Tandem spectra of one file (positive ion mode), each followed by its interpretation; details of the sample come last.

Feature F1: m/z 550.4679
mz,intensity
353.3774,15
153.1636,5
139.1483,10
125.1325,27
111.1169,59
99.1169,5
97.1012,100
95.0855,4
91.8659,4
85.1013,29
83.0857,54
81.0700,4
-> Likely formula C30H60O7 ([M+NH4]+, ion C30H64NO7+). tR 8.5 min.
Peak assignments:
- 353.3774 C24H49O+
- 153.1636 C11H21+
- 139.1483 C10H19+
- 125.1325 C9H17+
- 111.1169 C8H15+
- 99.1169 C7H15+
- 97.1012 C7H13+
- 85.1013 C6H13+
- 83.0857 C6H11+
- 81.0700 C6H9+

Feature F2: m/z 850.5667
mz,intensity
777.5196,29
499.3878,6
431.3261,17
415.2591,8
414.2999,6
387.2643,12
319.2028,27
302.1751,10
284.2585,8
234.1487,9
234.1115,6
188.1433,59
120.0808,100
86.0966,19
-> Small ions: 120.0808 C8H10N+, 86.0966 C5H12N+. Often a marker: 120.0808 (phenylalanine immonium), 86.0966 (leucine or isoleucine immonium); isomers are possible. tR 8.6 min.

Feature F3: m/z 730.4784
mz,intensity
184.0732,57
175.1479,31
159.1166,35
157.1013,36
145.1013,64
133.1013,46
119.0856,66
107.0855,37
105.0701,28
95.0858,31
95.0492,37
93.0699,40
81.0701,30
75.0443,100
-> Small ions: 159.1166 C12H15+, 157.1013 C12H13+, 145.1013 C11H13+, 133.1013 C10H13+, 119.0856 C9H11+, 107.0855 C8H11+, 105.0701 C8H9+, 95.0858 C7H11+, 95.0492 C6H7O+, 93.0699 C7H9+, 81.0701 C6H9+, 75.0443 C3H7O2+. tR 7.9 min.

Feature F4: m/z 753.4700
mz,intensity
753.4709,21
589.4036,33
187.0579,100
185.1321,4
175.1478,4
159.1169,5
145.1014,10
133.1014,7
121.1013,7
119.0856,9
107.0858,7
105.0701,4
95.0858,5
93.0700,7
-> Likely formula C46H66O7 ([M+Na]+, ion C46H66NaO7+). Class: Prenol lipids. tR 6.9 min.
Peak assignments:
- 753.4709 precursor
- 589.4036 C40H54NaO2+
- 187.0579 C6H12NaO5+
- 185.1321 C14H17+
- 175.1478 C13H19+
- 159.1169 C12H15+
- 145.1014 C11H13+
- 133.1014 C10H13+
- 121.1013 C9H13+
- 119.0856 C9H11+
- 107.0858 C8H11+
- 105.0701 C8H9+
- 95.0858 C7H11+
- 93.0700 C7H9+
Structure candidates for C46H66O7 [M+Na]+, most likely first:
- Myxoxanthophyll, CC(C=CC=C(C)C=CC=C(C)C=CC(OC1OC(C)C(O)C(O)C1O)C(C)(C)O)=CC=CC=C(C)C=CC=C(C)C=CC1=C(C)CC(O)CC1(C)C 0.16
- not listed 0.84

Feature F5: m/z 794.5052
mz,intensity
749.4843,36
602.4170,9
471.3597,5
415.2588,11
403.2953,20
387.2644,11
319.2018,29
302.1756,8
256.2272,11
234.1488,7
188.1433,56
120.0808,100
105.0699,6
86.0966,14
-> Likely formula C44H64N4O8 ([M+NH4]+, ion C44H68N5O8+). tR 7.8 min.
Peak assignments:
- 749.4843 C43H65N4O7+ (CH3NO lost)
- 602.4170 C34H56N3O6+
- 471.3597 C29H47N2O3+
- 415.2588 C24H35N2O4+
- 403.2953 C24H39N2O3+
- 387.2644 C23H35N2O3+
- 319.2018 C18H27N2O3+
- 302.1756 C18H24NO3+
- 256.2272 C15H30NO2+
- 234.1488 C14H20NO2+
- 188.1433 C13H18N+
- 120.0808 C8H10N+
- 105.0699 C8H9+
- 86.0966 C5H12N+

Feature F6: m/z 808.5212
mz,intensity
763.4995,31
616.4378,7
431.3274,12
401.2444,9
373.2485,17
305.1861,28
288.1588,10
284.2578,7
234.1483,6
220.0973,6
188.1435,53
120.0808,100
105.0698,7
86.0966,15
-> Best ion formula, uncertain: C45H70N5O8+. tR 8.4 min.
Peak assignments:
- 763.4995 C44H67N4O7+ (CH3NO lost)
- 616.4378 C40H58NO4+
- 431.3274 C26H43N2O3+
- 401.2444 C23H33N2O4+
- 373.2485 C22H33N2O3+
- 305.1861 C17H25N2O3+
- 288.1588 C17H22NO3+
- 284.2578 C17H34NO2+
- 234.1483 C14H20NO2+
- 220.0973 C12H14NO3+
- 188.1435 C13H18N+
- 120.0808 C8H10N+
- 105.0698 C8H9+
- 86.0966 C5H12N+

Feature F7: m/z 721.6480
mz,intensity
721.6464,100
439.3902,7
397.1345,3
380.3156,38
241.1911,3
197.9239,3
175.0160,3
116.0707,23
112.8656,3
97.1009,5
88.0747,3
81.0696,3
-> Small ions: 116.0707 C5H10NO2+, 97.1009 C7H13+, 81.0696 C6H9+. Ranked ion formulas (unconfirmed): C44H85N2O5+ (69% of fragment height). tR 8.7 min.

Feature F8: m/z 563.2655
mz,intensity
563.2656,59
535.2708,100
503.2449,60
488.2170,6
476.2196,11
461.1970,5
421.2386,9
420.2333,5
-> Best ion formula, uncertain: C34H35N4O4+. Class: Tetrapyrroles and derivatives. tR 8.9 min.
Peak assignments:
- 563.2656 precursor
- 535.2708 C33H35N4O3+ (CO lost)
- 503.2449 C32H31N4O2+ (C2H4O2 lost)
- 476.2196 C30H28N4O2+•
- 461.1970 C29H25N4O2+
- 420.2333 C30H30NO+
Structure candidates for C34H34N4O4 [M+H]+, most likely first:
- C=CC1=C(C)c2cc3[nH]c(cc4nc(cc5[nH]c(cc1n2)c(C)c5CCC(=O)O)C(CCOC=O)=C4C)c(C)c3C=C 0.20
- not listed 0.80

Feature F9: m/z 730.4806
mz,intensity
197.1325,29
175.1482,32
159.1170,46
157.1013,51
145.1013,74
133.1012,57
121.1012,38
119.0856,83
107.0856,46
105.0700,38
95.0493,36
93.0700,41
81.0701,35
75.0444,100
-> Small ions: 159.1170 C12H15+, 157.1013 C12H13+, 145.1013 C11H13+, 133.1012 C10H13+, 121.1012 C9H13+, 119.0856 C9H11+, 107.0856 C8H11+, 105.0700 C8H9+, 95.0493 C6H7O+, 93.0700 C7H9+, 81.0701 C6H9+, 75.0444 C3H7O2+. Ranked ion formulas (unconfirmed): C42H69NO7P+ (100% of fragment height). tR 6.9 min.

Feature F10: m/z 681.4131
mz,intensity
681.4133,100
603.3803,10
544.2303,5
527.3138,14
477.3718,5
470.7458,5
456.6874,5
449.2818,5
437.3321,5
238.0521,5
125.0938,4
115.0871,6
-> Tentatively Fucoxanthin, CC(=O)OC1CC(C)(C)C(=C=CC(C)=CC=CC(C)=CC=CC=C(C)C=CC=C(C)C(=O)CC23OC2(C)CC(O)CC3(C)C)C(C)(O)C1 (C42H58O6, [M+Na]+). tR 6.9 min.
Peak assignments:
- 681.4133 precursor
- 603.3803 C40H52NaO3+ (C2H6O3 lost)
- 527.3138 C33H44NaO4+
- 449.2818 C31H38NaO+
- 125.0938 C6H14NaO+
Structure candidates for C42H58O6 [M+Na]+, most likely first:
- Fucoxanthin, CC(=O)OC1CC(C)(C)C(=C=CC(C)=CC=CC(C)=CC=CC=C(C)C=CC=C(C)C(=O)CC23OC2(C)CC(O)CC3(C)C)C(C)(O)C1 0.56
- not listed 0.44

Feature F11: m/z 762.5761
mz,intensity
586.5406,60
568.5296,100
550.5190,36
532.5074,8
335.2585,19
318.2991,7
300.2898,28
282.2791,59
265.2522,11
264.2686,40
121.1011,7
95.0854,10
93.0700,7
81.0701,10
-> Best ion formula, uncertain: C41H80NO11+. A better scan would help confirm this. tR 8.8 min.
Peak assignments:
- 586.5406 C35H72NO5+
- 568.5296 C35H70NO4+
- 550.5190 C35H68NO3+
- 532.5074 C35H66NO2+
- 335.2585 C21H35O3+
- 300.2898 C18H38NO2+
- 282.2791 C18H36NO+
- 265.2522 C18H33O+
- 264.2686 C18H34N+
- 121.1011 C9H13+
- 95.0854 C7H11+
- 93.0700 C7H9+
- 81.0701 C6H9+

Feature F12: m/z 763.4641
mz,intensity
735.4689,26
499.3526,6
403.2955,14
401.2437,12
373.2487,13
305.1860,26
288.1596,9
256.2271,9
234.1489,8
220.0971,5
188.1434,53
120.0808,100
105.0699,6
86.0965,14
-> Likely formula C43H62N4O8 ([M+H]+, ion C43H63N4O8+). Class: Peptidomimetics. tR 7.5 min.
Peak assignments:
- 735.4689 C42H63N4O7+ (CO lost)
- 499.3526 C30H47N2O4+
- 403.2955 C24H39N2O3+
- 401.2437 C23H33N2O4+
- 373.2487 C22H33N2O3+
- 305.1860 C17H25N2O3+
- 288.1596 C17H22NO3+
- 256.2271 C15H30NO2+
- 234.1489 C14H20NO2+
- 220.0971 C12H14NO3+
- 188.1434 C13H18N+
- 120.0808 C8H10N+
- 105.0699 C8H9+
- 86.0965 C5H12N+

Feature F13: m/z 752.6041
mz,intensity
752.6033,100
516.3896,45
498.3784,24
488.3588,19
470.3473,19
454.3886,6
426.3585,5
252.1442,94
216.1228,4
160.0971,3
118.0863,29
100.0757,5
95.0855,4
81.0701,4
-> Ranked ion formulas (unconfirmed): C44H82NO8+ (96% of fragment height). Top candidate: [M+H]+ of C44H81NO8. Under C44H82NO8+: assigned ions: 516.3896 C28H54NO7+, 498.3784 C28H52NO6+, 488.3588 C26H50NO7+, 470.3473 C26H48NO6+, 454.3886 C27H52NO4+, 426.3585 C25H48NO4+, 252.1442 C10H22NO6+, 216.1228 C10H18NO4+, 118.0863 C5H12NO2+, 100.0757 C5H10NO+, 95.0855 C7H11+, 81.0701 C6H9+. tR 8.8 min.

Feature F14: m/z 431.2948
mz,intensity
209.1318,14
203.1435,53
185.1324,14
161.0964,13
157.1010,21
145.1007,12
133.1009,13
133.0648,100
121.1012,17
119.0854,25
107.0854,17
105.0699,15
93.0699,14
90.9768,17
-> Likely formula C30H38O2 ([M+H]+, ion C30H39O2+). tR 7.9 min.
Peak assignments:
- 209.1318 C16H17+
- 203.1435 C14H19O+
- 185.1324 C14H17+
- 161.0964 C11H13O+
- 157.1010 C12H13+
- 145.1007 C11H13+
- 133.1009 C10H13+
- 133.0648 C9H9O+
- 121.1012 C9H13+
- 119.0854 C9H11+
- 107.0854 C8H11+
- 105.0699 C8H9+
- 93.0699 C7H9+
Structure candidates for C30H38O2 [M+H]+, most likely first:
- CC(C=O)=CC=CC(C)=CC=CC=C(C)C=CC=C(C)C=CC1=C(C)C(=O)CCC1(C)C (in silico) 0.14
- not listed 0.86

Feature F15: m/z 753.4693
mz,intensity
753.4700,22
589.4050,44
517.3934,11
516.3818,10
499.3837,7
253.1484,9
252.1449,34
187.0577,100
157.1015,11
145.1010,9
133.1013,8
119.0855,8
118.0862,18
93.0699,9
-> Best ion formula, uncertain: C46H66NaO7+. A better scan would help confirm this. tR 7.9 min.
Peak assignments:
- 753.4700 precursor
- 187.0577 C6H12NaO5+
- 157.1015 C12H13+
- 145.1010 C11H13+
- 133.1013 C10H13+
- 119.0855 C9H11+
- 93.0699 C7H9+
Structure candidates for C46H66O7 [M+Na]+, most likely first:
- Myxoxanthophyll, CC(C=CC=C(C)C=CC=C(C)C=CC(OC1OC(C)C(O)C(O)C1O)C(C)(C)O)=CC=CC=C(C)C=CC=C(C)C=CC1=C(C)CC(O)CC1(C)C 0.10
- not listed 0.90

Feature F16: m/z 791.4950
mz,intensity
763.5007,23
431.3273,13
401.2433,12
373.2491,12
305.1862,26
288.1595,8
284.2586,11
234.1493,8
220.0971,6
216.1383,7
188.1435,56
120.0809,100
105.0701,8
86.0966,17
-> Best ion formula, uncertain: C45H67N4O8+. tR 8.4 min.
Peak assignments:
- 763.5007 C44H67N4O7+ (CO lost)
- 431.3273 C26H43N2O3+
- 401.2433 C23H33N2O4+
- 373.2491 C22H33N2O3+
- 305.1862 C17H25N2O3+
- 288.1595 C17H22NO3+
- 284.2586 C17H34NO2+
- 234.1493 C14H20NO2+
- 220.0971 C12H14NO3+
- 216.1383 C14H18NO+
- 188.1435 C13H18N+
- 120.0809 C8H10N+
- 105.0701 C8H9+
- 86.0966 C5H12N+

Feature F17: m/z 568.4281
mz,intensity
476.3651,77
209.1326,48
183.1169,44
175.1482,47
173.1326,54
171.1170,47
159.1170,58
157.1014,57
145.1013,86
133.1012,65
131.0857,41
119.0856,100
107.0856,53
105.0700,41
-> Small ions: 173.1326 C13H17+, 171.1170 C13H15+, 159.1170 C12H15+, 157.1014 C12H13+, 145.1013 C11H13+, 133.1012 C10H13+, 131.0857 C10H11+, 119.0856 C9H11+, 107.0856 C8H11+, 105.0700 C8H9+. Ranked ion formulas (unconfirmed): C36H59NO2P+ (100% of fragment height). tR 9.1 min.

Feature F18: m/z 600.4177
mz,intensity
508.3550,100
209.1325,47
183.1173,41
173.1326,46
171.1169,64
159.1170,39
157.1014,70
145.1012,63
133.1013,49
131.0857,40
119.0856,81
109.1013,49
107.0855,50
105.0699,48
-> Small ions: 173.1326 C13H17+, 171.1169 C13H15+, 159.1170 C12H15+, 157.1014 C12H13+, 145.1012 C11H13+, 133.1013 C10H13+, 131.0857 C10H11+, 119.0856 C9H11+, 109.1013 C8H13+, 107.0855 C8H11+, 105.0699 C8H9+. Ranked ion formulas (unconfirmed): C36H59NO4P+ (100% of fragment height). tR 7.0 min.

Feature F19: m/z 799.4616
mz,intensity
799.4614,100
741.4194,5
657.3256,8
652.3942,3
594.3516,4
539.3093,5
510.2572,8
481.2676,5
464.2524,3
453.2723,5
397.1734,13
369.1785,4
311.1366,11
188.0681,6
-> Likely formula C44H64N4O8 ([M+Na]+, ion C44H64N4NaO8+). Another ion of the same compound would help confirm this. tR 7.7 min.
Peak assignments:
- 799.4614 precursor
- 741.4194 C41H58N4NaO7+ (C3H6O lost)
- 657.3256 C35H46N4NaO7+
- 594.3516 C32H49N3NaO6+
- 510.2572 C26H37N3NaO6+
- 464.2524 C25H35N3NaO4+
- 311.1366 C16H20N2NaO3+
- 188.0681 C9H11NNaO2+

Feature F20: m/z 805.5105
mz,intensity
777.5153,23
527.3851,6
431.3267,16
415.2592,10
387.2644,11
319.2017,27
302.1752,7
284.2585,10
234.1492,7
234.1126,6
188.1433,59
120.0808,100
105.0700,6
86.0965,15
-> Best ion formula, uncertain: C46H69N4O8+. tR 8.6 min.
Peak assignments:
- 777.5153 C45H69N4O7+ (CO lost)
- 527.3851 C32H51N2O4+
- 431.3267 C26H43N2O3+
- 415.2592 C24H35N2O4+
- 387.2644 C23H35N2O3+
- 319.2017 C18H27N2O3+
- 302.1752 C18H24NO3+
- 284.2585 C17H34NO2+
- 234.1492 C14H20NO2+
- 234.1126 C13H16NO3+
- 188.1433 C13H18N+
- 120.0808 C8H10N+
- 105.0700 C8H9+
- 86.0965 C5H12N+

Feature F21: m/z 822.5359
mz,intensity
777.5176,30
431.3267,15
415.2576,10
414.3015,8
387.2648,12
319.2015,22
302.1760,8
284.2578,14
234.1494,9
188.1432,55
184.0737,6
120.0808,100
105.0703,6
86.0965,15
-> Small ions: 120.0808 C8H10N+, 105.0703 C8H9+, 86.0965 C5H12N+. Often a marker: 120.0808 (phenylalanine immonium); isomers are possible. tR 8.6 min.

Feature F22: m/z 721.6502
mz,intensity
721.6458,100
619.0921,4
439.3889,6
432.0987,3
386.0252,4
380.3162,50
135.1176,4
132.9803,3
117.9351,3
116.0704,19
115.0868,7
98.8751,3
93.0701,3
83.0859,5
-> Small ions: 116.0704 C5H10NO2+, 115.0868 C5H11N2O+, 93.0701 C7H9+, 83.0859 C6H11+. tR 7.9 min.

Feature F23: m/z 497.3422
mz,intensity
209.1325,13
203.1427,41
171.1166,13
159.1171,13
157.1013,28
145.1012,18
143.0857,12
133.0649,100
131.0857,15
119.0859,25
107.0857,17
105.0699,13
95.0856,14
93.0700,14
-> Tentatively CC(C=O)=CC=CC(C)=CC=CC(C)=CC=CC=C(C)C=CC=C(C)C=CC1=C(C)C(=O)CCC1(C)C or a related isomer (C35H44O2, [M+H]+). Class: Prenol lipids. tR 9.1 min.
Peak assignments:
- 209.1325 C16H17+
- 203.1427 C14H19O+
- 171.1166 C13H15+
- 159.1171 C12H15+
- 157.1013 C12H13+
- 145.1012 C11H13+
- 143.0857 C11H11+
- 133.0649 C9H9O+
- 131.0857 C10H11+
- 119.0859 C9H11+
- 107.0857 C8H11+
- 105.0699 C8H9+
- 95.0856 C7H11+
- 93.0700 C7H9+
Structure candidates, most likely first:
- CC(C=O)=CC=CC(C)=CC=CC(C)=CC=CC=C(C)C=CC=C(C)C=CC1=C(C)C(=O)CCC1(C)C as [M+H]+ 0.26
- CC(C=CC=C(C)C=CC(=O)C(C)(C)O)=CC=CC=C(C)C=CC=C(C)C=CC1=C(C)C(=O)CCC1(C)C as [M+H-H2O]+ 0.05
- CC(=O)C=CC=CC(C)=CC=CC(C)=CC=CC=C(C)C=CC=C(C)C=CC1=C(C)C(=O)CCC1(C)C as [M+H]+ (in silico) 0.05
- not listed 0.64

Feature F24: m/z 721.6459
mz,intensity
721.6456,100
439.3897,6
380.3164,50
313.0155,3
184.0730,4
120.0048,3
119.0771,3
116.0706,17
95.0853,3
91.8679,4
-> Ranked ion formulas (unconfirmed): C44H85N2O5+ (77% of fragment height). Under C44H85N2O5+: main product ions: 439.3897 C26H51N2O3+, 380.3164 C23H42NO3+, 116.0706 C5H10NO2+, 95.0853 C7H11+. tR 7.6 min.

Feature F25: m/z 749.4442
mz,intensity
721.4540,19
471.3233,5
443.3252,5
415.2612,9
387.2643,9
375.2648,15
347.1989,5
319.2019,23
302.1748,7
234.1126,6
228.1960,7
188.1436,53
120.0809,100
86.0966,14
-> Small ions: 120.0809 C8H10N+, 86.0966 C5H12N+. Often a marker: 120.0809 (phenylalanine immonium); isomers are possible. tR 6.9 min.

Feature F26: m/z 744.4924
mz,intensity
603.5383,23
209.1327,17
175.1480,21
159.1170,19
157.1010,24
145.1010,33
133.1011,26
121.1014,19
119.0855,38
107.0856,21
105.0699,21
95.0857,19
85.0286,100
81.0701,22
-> Small ions: 159.1170 C12H15+, 157.1010 C12H13+, 145.1010 C11H13+, 133.1011 C10H13+, 121.1014 C9H13+, 119.0855 C9H11+, 107.0856 C8H11+, 105.0699 C8H9+, 95.0857 C7H11+, 85.0286 C4H5O2+, 81.0701 C6H9+. Ranked ion formulas (unconfirmed): C39H70NO12+ (95% of fragment height). tR 7.5 min.

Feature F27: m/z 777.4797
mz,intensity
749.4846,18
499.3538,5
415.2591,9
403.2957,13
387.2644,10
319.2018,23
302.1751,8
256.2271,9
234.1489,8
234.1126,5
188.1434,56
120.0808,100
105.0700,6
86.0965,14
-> Likely formula C44H64N4O8 ([M+H]+, ion C44H65N4O8+). Class: Peptidomimetics. tR 7.8 min.
Peak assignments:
- 749.4846 C43H65N4O7+ (CO lost)
- 499.3538 C30H47N2O4+
- 415.2591 C24H35N2O4+
- 403.2957 C24H39N2O3+
- 387.2644 C23H35N2O3+
- 319.2018 C18H27N2O3+
- 302.1751 C18H24NO3+
- 256.2271 C15H30NO2+
- 234.1489 C14H20NO2+
- 234.1126 C13H16NO3+
- 188.1434 C13H18N+
- 120.0808 C8H10N+
- 105.0700 C8H9+
- 86.0965 C5H12N+

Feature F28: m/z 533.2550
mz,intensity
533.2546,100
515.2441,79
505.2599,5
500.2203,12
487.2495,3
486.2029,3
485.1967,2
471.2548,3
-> Likely formula C33H32N4O3 ([M+H]+, ion C33H33N4O3+). Class: Tetrapyrroles and derivatives. tR 7.6 min.
Peak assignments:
- 533.2546 precursor
- 515.2441 C33H31N4O2+ (H2O lost)
- 505.2599 C32H33N4O2+ (CO lost)
- 500.2203 C32H28N4O2+•
- 471.2548 C32H31N4+ (CH2O3 lost)

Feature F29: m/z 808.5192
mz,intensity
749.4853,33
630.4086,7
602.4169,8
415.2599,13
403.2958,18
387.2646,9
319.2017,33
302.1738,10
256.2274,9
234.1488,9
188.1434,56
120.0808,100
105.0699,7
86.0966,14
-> Small ions: 120.0808 C8H10N+, 105.0699 C8H9+, 86.0966 C5H12N+. Often a marker: 120.0808 (phenylalanine immonium); isomers are possible. tR 7.7 min.

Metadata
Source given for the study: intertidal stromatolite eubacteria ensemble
Acquired on: Q Exactive
Preparation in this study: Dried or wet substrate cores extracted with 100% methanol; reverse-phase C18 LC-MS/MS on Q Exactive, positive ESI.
Extract: methanol (100%)
Core depth: middle
Time: day 2
Setting: Middle of pool
Material: stromatolite substrate core
Method: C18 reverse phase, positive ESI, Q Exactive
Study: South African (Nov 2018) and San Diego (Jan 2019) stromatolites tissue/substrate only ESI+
